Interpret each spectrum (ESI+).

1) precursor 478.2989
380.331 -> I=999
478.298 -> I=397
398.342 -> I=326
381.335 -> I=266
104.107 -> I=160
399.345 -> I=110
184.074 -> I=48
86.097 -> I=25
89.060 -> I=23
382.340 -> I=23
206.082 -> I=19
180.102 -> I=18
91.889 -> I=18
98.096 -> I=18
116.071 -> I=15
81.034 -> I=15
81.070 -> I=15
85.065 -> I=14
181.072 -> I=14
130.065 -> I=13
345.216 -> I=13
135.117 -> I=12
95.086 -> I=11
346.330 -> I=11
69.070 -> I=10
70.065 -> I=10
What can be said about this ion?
Mass differences fit SO3 to 398.342. Fragment formulas: 398.342 C27H44NO+, 380.331 C27H42N+, 104.107 C5H14NO+. Tentative composition C27H44NO4S+. Class: Steroids and steroid derivatives. Estimated probability 0.63. It comes off at 221 s.

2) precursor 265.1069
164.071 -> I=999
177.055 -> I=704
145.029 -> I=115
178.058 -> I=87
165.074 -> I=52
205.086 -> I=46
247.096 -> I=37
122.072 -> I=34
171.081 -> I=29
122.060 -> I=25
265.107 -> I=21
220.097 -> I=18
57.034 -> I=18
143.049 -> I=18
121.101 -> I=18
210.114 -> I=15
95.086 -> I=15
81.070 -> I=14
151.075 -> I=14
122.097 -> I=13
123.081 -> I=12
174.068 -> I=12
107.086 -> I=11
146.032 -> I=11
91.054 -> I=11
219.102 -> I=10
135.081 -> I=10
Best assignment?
Tentative composition C14H17O5+. Another ion of the same compound would help confirm this. Much of the strong signal is not assigned to this ion. It comes off at 223 s.

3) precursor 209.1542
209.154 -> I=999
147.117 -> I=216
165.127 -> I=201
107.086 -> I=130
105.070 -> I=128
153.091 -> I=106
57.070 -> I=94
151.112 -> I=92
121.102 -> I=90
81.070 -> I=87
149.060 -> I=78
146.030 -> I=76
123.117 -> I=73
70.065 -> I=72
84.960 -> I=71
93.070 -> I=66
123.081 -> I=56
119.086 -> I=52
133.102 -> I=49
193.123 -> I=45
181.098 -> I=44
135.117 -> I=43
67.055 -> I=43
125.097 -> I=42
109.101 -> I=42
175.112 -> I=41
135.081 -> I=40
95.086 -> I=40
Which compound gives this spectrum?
Mass differences fit C4H8 to 153.091. Low-mass fragments fit 165.127 C11H17O+, 147.117 C11H15+, 107.086 C8H11+. It comes off at 225 s.

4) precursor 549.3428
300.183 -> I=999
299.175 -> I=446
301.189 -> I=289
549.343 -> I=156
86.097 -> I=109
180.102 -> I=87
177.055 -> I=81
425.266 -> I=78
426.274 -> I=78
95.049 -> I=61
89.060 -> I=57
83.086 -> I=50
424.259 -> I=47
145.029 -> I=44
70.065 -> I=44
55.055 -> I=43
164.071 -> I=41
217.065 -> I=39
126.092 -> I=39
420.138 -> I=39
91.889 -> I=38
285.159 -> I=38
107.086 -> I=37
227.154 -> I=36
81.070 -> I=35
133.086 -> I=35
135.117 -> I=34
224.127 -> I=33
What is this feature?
Low-mass fragments fit 95.049 C6H7O+, 89.060 C4H9O2+, 86.097 C5H12N+. It comes off at 223 s.

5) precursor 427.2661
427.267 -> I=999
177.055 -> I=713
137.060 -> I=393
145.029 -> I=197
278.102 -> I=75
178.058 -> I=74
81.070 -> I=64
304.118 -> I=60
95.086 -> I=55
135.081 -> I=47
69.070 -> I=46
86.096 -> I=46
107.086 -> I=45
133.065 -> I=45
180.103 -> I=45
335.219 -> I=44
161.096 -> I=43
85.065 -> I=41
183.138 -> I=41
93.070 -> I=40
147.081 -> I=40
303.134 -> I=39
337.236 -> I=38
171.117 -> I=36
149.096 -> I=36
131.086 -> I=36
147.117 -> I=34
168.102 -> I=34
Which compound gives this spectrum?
A weak lead: MG 18:1;O3, C21H40O7, [M+Na]+. Another ion of the same compound would help confirm this. Estimated probability 0.61. It comes off at 223 s.

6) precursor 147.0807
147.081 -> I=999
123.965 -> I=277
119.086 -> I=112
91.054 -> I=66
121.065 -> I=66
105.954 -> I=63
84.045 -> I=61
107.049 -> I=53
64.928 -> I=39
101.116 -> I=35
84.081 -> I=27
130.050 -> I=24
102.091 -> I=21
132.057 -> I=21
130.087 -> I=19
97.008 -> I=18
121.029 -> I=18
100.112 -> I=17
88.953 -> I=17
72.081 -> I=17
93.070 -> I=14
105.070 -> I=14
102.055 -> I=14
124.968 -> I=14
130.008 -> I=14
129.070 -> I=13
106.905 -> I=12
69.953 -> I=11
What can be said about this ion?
Mass differences fit CO to 119.086. Fragments: 121.065 C8H9O+, 119.086 C9H11+, 107.049 C7H7O+, 91.054 C7H7+. Tentative composition C10H11O+. It comes off at 222 s.

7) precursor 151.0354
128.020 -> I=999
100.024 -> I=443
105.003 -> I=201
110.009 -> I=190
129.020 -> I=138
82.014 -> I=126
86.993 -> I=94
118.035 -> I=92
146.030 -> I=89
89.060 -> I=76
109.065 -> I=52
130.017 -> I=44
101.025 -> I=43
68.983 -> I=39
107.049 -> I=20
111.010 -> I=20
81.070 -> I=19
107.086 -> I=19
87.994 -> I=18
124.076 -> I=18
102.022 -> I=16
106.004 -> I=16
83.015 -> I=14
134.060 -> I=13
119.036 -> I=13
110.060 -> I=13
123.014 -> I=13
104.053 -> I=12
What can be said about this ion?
Reads as magnesium adduct ion (MgC5H7N2O2+). Estimated probability 0.79. It comes off at 222 s.

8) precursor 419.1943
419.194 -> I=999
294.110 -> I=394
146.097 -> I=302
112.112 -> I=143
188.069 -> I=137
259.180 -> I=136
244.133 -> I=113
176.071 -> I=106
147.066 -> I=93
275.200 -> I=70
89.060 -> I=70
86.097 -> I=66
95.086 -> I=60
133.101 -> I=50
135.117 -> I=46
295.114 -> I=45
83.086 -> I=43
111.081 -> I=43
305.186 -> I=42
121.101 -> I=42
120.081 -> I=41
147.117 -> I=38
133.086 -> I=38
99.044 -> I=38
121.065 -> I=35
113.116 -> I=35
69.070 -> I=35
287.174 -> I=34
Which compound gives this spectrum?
Tentative composition C23H28N2NaO4+. Another ion of the same compound would help confirm this. Estimated probability 0.77. It comes off at 223 s.

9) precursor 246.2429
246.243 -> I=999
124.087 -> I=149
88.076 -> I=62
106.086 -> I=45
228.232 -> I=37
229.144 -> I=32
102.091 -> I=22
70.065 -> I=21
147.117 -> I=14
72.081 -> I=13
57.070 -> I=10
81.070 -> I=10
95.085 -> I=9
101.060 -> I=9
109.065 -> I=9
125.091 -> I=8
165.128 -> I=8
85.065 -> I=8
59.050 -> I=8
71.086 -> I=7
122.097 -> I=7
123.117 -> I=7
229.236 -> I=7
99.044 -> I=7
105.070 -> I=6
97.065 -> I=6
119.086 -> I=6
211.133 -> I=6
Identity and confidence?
Mass differences fit H2O to 228.232. Assigned ions: 228.232 C14H30NO+, 95.085 C7H11+, 81.070 C6H9+, 57.070 C4H9+. The ion is C14H32NO2+. Estimated probability 1.00. It comes off at 221 s.

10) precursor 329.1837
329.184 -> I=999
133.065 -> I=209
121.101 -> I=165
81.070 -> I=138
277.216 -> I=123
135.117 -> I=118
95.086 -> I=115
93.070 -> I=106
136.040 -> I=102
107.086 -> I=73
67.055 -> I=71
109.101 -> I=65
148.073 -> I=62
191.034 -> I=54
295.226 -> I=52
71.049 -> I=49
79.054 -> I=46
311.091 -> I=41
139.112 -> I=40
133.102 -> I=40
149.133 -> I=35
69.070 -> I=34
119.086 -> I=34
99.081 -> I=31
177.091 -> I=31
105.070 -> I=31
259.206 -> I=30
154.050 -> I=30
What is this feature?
Tentative composition C17H26N2NaO3+. This scan alone may not settle the call. Estimated probability 0.79. It comes off at 219 s.

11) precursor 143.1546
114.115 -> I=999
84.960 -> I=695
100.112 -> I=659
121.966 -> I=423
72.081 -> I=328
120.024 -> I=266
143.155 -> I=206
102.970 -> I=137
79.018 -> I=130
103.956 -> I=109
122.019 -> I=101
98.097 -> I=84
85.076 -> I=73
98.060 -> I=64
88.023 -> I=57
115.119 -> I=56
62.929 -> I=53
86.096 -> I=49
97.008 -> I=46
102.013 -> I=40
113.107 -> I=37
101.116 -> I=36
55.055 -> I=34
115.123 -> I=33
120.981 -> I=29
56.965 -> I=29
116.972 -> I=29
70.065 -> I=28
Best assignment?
Main product ions: 100.112 C6H14N+, 98.097 C6H12N+, 72.081 C4H10N+. Likely formula C8H18N2 ([M+H]+, ion C8H19N2+). Estimated probability 0.74. It comes off at 224 s.

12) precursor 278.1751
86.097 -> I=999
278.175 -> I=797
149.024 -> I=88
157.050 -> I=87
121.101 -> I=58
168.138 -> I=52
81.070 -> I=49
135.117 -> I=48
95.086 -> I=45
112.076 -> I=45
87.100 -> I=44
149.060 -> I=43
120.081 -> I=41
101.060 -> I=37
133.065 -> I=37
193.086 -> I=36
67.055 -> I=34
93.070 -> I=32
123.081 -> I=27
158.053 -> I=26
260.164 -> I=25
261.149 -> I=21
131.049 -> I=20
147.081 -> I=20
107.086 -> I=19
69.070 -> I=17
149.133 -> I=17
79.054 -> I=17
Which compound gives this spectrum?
Fragment formulas: 149.024 C8H5O3+, 121.101 C9H13+, 86.097 C5H12N+. Likely O=C(CCCCc1ccc(O)c(O)c1)N1CCCCC1 (C16H23NO3, [M+H]+). Class: Piperidines. Estimated probability 0.76. It comes off at 219 s.
Ranked candidates for C16H23NO3 [M+H]+: O=C(CCCCc1ccc(O)c(O)c1)N1CCCCC1 (0.76); other (0.24)

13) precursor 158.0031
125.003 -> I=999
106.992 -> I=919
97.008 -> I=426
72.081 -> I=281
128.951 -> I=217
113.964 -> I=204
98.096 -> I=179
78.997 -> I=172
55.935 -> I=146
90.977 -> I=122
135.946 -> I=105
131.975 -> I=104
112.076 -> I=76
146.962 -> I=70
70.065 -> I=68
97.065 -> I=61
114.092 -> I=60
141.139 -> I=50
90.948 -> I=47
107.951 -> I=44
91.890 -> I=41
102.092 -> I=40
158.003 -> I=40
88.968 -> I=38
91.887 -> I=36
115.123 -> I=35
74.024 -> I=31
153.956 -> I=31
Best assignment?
Unassigned. It comes off at 227 s.

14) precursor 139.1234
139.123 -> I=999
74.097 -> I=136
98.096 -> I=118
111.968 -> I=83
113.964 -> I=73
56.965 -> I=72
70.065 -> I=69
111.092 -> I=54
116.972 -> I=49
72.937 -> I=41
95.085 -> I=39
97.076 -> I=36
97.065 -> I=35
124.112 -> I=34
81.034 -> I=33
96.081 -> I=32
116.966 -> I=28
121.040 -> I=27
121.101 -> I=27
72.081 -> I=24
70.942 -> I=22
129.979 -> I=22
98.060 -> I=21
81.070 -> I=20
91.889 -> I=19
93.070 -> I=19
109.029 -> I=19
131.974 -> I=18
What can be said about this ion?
Mass differences fit C2H4 to 111.092, C3H6 to 97.076. Tentative composition C8H15N2+. This spectrum alone may not be enough to confirm it. It comes off at 227 s.

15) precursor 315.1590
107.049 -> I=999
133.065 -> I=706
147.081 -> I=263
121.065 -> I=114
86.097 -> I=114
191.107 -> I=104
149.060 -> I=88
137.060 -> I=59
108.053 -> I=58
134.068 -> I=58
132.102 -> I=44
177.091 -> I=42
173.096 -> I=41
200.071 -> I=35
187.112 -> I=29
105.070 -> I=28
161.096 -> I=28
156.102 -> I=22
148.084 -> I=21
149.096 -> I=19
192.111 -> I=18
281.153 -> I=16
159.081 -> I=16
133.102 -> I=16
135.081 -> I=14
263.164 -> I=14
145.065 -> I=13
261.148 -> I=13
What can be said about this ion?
Low-mass fragments fit 121.065 C8H9O+, 107.049 C7H7O+, 86.097 C5H12N+. It comes off at 219 s.

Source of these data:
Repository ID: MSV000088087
